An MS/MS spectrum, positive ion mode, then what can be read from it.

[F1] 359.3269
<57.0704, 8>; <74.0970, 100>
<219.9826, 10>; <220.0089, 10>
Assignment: Best ion formula, uncertain: C20H43N2O3+. RT 8.6 min.
Fragment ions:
m/z 57.0704 C4H9+
m/z 74.0970 C4H12N+

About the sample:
Instrument: Q Exactive
Sample: run type: blank; method: LC-MS/MS positive mode, Q Exactive
Dataset: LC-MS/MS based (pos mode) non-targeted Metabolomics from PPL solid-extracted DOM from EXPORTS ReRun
